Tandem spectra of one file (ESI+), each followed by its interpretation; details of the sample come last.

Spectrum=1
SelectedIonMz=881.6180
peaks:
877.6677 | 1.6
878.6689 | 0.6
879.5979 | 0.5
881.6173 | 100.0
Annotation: Ion formula probably C44H90NaO15+. This ion alone may not settle the call. Eluted at 455 s.

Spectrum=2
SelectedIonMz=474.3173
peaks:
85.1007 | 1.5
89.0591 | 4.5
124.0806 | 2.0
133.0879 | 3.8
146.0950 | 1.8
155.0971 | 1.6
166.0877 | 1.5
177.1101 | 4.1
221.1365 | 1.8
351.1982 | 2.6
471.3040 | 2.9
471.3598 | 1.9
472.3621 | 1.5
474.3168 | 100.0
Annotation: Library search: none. No formula scored well. Low-mass fragments fit 89.0591 C4H9O2+, 85.1007 C6H13+. Often a marker: 89.0591 (polyethylene glycol unit); isomers are possible. Eluted at 454 s.

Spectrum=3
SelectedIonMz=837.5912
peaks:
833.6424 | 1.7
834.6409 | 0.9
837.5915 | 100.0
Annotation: Ion formula probably C42H86NaO14+. This ion alone may not settle the call. Eluted at 456 s.

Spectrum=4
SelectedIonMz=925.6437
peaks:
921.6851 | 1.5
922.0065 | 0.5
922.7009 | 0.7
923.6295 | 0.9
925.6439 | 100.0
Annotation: Ion formula probably C46H94NaO16+. This ion alone may not settle the call. Eluted at 455 s.

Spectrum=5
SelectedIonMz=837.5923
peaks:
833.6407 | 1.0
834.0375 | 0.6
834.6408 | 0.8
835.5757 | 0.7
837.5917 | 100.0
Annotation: Ion formula probably C42H86NaO14+. This ion alone may not settle the call. Eluted at 454 s.

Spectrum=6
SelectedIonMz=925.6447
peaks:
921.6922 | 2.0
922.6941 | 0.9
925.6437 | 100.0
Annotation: Ion formula probably C46H94NaO16+. This ion alone may not settle the call. Eluted at 454 s.

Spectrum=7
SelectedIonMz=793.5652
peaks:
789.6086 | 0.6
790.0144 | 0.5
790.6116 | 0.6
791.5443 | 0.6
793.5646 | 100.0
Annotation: Ion formula probably C40H82NaO13+. This ion alone may not settle the call. Eluted at 456 s.

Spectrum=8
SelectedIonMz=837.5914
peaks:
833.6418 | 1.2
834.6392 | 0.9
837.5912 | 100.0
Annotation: Ion formula probably C42H86NaO14+. This ion alone may not settle the call. Eluted at 455 s.
